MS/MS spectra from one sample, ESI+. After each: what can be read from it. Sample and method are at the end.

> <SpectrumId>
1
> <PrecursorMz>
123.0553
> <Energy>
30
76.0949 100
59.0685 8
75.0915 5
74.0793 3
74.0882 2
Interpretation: Ion formula probably C6H7N2O+. This scan alone may not settle the call. Much of the strong signal is not assigned to this ion. The spectrum may be mixed. Retention 423 s.

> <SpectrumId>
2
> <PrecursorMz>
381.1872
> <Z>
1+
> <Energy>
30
155.0926 100 "C6H11N4O+"
110.0715 86 "C5H8N3+"
116.0708 82 "C5H10NO2+"
266.1242 55 "C11H16N5O3+"
249.0978 35 "C11H13N4O3+"
251.0516 29
229.1545 25 "C11H21N2O3+"
70.0658 23 "C4H8N+"
226.1182 23 "C10H16N3O3+"
227.1024 23 "C10H15N2O4+"
318.1444 22
336.1546 19
152.9911 14
72.0815 12 "C4H10N+"
84.0813 12 "C5H10N+"
146.0269 11
129.1022 10 "C6H13N2O+"
130.0862 10 "C6H12NO2+"
Interpretation: [M+H]+ of C16H24N6O5; a weak lead is NC(=O)CCC(NC(=O)C(N)Cc1cnc[nH]1)C(=O)N1CCCC1C(=O)O or something close to it. Likely class: Carboxylic acids and derivatives. Retention 434 s.
Ranked candidates for C16H24N6O5 [M+H]+: 0.43 NC(=O)CCC(NC(=O)C(N)Cc1cnc[nH]1)C(=O)N1CCCC1C(=O)O; 0.57 none of these

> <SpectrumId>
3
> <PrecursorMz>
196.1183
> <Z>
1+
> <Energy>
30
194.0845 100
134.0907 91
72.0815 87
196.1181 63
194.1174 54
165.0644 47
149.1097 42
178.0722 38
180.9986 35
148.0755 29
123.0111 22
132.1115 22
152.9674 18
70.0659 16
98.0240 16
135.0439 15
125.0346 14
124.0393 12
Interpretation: Small ions: 72.0815 C4H10N+. Retention 432 s.

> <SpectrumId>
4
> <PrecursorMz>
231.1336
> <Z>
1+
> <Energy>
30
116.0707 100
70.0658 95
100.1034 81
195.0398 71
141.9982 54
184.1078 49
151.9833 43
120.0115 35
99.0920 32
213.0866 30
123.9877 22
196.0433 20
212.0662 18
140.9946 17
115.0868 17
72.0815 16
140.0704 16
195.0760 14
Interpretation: Ion formula probably C10H19N2O4+. Retention 433 s.

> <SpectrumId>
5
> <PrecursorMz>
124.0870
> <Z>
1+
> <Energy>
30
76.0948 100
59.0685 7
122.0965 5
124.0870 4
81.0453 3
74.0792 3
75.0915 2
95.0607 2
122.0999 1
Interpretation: Ion formula C6H10N3+; adduct and structure open. May be an in-source fragment. Much of the strong signal is not assigned to this ion. Retention 435 s.

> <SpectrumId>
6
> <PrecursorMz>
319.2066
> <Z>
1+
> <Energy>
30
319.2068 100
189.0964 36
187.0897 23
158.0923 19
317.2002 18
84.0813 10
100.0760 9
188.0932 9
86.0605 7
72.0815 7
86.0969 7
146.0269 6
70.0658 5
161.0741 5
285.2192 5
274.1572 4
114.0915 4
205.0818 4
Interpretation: Neutral losses: H2S to 285.2192. Small ions: 114.0915 C6H12NO+, 100.0760 C5H10NO+, 86.0969 C5H12N+, 86.0605 C4H8NO+, 84.0813 C5H10N+, 72.0815 C4H10N+, 70.0658 C4H8N+. Often a marker: 86.0969 (leucine or isoleucine immonium), 84.0813 (lysine or pipecolate immonium), 70.0658 (proline immonium); isomers are possible. Retention 426 s.

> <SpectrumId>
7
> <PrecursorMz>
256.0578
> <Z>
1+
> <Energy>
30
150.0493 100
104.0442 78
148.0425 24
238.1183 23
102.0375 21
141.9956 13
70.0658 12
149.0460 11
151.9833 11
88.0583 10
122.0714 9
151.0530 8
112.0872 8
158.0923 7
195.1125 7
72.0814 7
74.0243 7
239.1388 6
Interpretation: Ion formula probably C12H11NNaO4+. This ion alone may not settle the call. Much of the strong signal is not assigned to this ion. Retention 431 s.

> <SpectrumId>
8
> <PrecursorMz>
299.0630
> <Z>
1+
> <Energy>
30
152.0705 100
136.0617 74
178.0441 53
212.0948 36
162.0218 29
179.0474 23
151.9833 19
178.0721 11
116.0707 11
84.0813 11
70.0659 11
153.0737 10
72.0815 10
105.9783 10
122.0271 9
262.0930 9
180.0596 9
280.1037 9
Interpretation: Small ions: 152.0705 C8H10NO2+, 136.0617 C5H6N5+, 116.0707 C5H10NO2+, 84.0813 C5H10N+, 72.0815 C4H10N+, 70.0659 C4H8N+. Often a marker: 136.0617 (protonated adenine); isomers are possible. Retention 433 s.

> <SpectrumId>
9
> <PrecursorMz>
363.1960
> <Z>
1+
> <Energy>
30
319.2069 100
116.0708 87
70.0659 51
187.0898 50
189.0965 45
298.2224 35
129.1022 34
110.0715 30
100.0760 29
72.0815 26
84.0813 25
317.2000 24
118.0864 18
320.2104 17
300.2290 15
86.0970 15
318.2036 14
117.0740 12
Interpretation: Neutral losses: CO2 to 319.2069. Small ions: 129.1022 C6H13N2O+, 118.0864 C5H12NO2+, 116.0708 C5H10NO2+, 110.0715 C5H8N3+, 100.0760 C5H10NO+, 86.0970 C5H12N+, 84.0813 C5H10N+, 72.0815 C4H10N+, 70.0659 C4H8N+. Often a marker: 110.0715 (histidine immonium), 84.0813 (lysine or pipecolate immonium), 70.0659 (proline immonium); isomers are possible. Retention 428 s.

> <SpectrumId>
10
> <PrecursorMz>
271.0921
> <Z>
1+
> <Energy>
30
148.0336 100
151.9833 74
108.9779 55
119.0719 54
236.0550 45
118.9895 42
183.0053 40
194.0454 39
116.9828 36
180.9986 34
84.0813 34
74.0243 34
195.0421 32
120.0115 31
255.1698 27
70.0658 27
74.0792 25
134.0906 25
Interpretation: Ion formula probably C11H15N2O6+. This ion alone may not settle the call. Retention 439 s.

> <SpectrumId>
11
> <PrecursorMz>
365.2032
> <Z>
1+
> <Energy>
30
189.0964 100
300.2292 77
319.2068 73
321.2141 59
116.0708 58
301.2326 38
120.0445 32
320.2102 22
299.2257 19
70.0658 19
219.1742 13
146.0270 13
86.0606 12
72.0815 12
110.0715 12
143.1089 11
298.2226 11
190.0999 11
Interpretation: Neutral losses: CO2 to 321.2141. Small ions: 116.0708 C5H10NO2+, 110.0715 C5H8N3+, 86.0606 C4H8NO+, 72.0815 C4H10N+, 70.0658 C4H8N+. Often a marker: 70.0658 (proline immonium); isomers are possible. Retention 438 s.

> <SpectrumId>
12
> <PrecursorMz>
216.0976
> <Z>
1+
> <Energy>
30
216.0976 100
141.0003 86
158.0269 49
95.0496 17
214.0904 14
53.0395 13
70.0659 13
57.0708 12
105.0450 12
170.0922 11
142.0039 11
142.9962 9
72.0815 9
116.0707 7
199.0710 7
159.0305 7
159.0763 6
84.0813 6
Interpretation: Ion formula probably C8H14N3O4+. This spectrum alone may not be enough to confirm it. Retention 429 s.

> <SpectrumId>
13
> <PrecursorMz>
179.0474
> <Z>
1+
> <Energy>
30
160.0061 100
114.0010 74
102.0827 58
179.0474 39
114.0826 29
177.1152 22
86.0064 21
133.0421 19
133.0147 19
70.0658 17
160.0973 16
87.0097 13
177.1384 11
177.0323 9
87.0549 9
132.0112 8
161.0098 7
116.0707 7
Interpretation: Neutral losses: CH2O2 to 133.0421. Small ions: 116.0707 C5H10NO2+, 87.0549 C3H7N2O+, 70.0658 C4H8N+. Often a marker: 70.0658 (proline immonium); isomers are possible. Retention 439 s.

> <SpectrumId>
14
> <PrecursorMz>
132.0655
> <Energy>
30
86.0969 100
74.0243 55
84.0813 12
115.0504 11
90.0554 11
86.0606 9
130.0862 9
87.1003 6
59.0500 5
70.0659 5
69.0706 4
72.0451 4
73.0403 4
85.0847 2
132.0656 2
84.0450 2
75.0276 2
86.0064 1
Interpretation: Likely formula C5H9NO3 ([M+H]+, ion C5H10NO3+). Much of the strong signal is not assigned to this ion. The spectrum may be mixed. Retention 426 s.

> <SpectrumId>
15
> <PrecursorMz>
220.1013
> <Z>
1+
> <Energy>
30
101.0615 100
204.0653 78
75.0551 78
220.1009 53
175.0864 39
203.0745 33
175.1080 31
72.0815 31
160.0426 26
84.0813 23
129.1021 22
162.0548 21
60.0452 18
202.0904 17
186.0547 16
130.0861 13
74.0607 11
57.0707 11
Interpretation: Neutral losses: NH3 to 203.0745, H2O to 202.0904. Small ions: 130.0861 C6H12NO2+, 84.0813 C5H10N+, 74.0607 C3H8NO+, 72.0815 C4H10N+. Often a marker: 84.0813 (lysine or pipecolate immonium); isomers are possible. Retention 428 s.

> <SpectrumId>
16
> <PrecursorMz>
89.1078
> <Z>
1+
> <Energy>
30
72.0815 100 "C4H10N+ (NH3 lost)"
73.0845 5
70.0659 5
72.0451 4
59.0604 3
71.0773 3
87.0923 2
87.1003 2
Interpretation: Likely formula C4H12N2 ([M+H]+, ion C4H13N2+). Likely class: Organonitrogen compounds. Retention 424 s.
Ranked candidates for C4H12N2 [M+H]+: 0.11 Putrescine, NCCCCN; 0.05 1,1-Dimethylethylenediamine, CN(C)CCN; 0.03 N-Ethylethylenediamine, CCNCCN; 0.81 none of these

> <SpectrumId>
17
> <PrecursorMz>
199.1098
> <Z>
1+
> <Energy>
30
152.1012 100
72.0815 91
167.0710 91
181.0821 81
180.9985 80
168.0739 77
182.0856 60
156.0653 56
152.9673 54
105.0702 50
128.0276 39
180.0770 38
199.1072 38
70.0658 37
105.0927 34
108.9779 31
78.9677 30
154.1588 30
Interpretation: Small ions: 167.0710 C9H11O3+, 105.0702 C8H9+, 72.0815 C4H10N+, 70.0658 C4H8N+. Often a marker: 70.0658 (proline immonium); isomers are possible. The spectrum may be mixed. Retention 432 s.

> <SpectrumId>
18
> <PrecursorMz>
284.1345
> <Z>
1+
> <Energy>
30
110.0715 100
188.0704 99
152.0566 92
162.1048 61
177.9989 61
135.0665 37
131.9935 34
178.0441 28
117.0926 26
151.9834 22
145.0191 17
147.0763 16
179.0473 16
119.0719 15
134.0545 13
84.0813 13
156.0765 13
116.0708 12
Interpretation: Small ions: 156.0765 C6H10N3O2+, 147.0763 C5H11N2O3+, 135.0665 C6H7N4+, 116.0708 C5H10NO2+, 110.0715 C5H8N3+, 84.0813 C5H10N+. Often a marker: 110.0715 (histidine immonium); isomers are possible. The spectrum may be mixed. Retention 436 s.

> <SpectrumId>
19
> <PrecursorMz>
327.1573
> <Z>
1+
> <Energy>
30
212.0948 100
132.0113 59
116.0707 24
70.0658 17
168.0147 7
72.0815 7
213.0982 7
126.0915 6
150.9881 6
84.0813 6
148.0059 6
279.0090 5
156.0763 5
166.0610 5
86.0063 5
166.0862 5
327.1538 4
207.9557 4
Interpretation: Small ions: 126.0915 C7H12NO+, 116.0707 C5H10NO2+, 84.0813 C5H10N+, 72.0815 C4H10N+, 70.0658 C4H8N+. Often a marker: 70.0658 (proline immonium); isomers are possible. Retention 439 s.

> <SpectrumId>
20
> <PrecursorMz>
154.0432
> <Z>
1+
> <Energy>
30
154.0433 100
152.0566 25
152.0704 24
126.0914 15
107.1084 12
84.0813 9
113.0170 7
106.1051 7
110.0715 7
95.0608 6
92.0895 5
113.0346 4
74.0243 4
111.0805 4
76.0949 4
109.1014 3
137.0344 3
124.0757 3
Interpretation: Small ions: 95.0608 C5H7N2+. Retention 436 s.

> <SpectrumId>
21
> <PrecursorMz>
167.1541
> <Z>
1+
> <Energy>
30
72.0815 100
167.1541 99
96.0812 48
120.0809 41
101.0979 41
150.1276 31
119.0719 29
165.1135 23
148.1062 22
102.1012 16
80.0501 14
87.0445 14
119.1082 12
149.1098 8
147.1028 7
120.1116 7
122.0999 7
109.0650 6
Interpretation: Ion formula probably C10H19N2+. Retention 436 s.

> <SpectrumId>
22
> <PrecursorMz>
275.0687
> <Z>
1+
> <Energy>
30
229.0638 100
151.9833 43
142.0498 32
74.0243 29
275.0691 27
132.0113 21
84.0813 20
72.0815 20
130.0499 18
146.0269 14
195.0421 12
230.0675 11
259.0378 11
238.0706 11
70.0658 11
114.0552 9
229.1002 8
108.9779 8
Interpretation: Neutral losses: CH2O2 to 229.0638, C5H7NO3 to 146.0269. Small ions: 142.0498 C6H8NO3+, 130.0499 C5H8NO3+, 114.0552 C5H8NO2+, 84.0813 C5H10N+, 74.0243 C2H4NO2+, 72.0815 C4H10N+, 70.0658 C4H8N+. Often a marker: 84.0813 (lysine or pipecolate immonium); isomers are possible. Retention 428 s.

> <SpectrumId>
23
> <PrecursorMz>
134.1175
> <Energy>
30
86.0970 100 "C5H12N+ (CH4O2 lost)"
74.0243 23
87.1003 14
115.0504 11
88.1036 11
90.0554 10 "C3H8NO2+ (C3H8 lost)"
98.0968 10 "C6H12N+ (2 H2O lost)"
134.1175 7 "C6H16NO2+ precursor"
69.0706 4 "C5H9+ (CH7NO2 lost)"
70.0659 4 "C4H8N+ (C2H8O2 lost)"
92.0621 4
73.0403 4
117.0571 4
88.0947 4
72.0451 4
116.1072 3
86.0606 3
116.0708 3
Interpretation: Likely formula C6H15NO2 ([M+H]+, ion C6H16NO2+). The spectrum may be mixed. Retention 425 s.

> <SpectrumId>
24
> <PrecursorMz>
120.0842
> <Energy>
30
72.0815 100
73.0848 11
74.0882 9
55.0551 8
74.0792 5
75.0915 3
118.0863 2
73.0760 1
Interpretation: Ion formula probably C4H11N2O2+. The selected precursor is its M+1 isotope peak. The spectrum may be mixed. Retention 425 s.

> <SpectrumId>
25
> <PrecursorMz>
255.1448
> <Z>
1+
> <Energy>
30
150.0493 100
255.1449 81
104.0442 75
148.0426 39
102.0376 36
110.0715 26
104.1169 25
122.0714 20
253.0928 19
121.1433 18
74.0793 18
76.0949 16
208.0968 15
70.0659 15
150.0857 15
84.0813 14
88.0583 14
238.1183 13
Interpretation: Ion formula probably C11H19N4O3+. This spectrum alone may not be enough to confirm it. Retention 426 s.

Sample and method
Species: Mus musculus gut microbiota
Acquired on: Thermo Q Exactive Orbitrap
Method: HILIC positive mode
Time: 24 h
Material: culture medium of fecal microbiota
Dose: 4 g/L
Treatment: 13C-inulin
Sample metadata: matrix: Media
Dataset: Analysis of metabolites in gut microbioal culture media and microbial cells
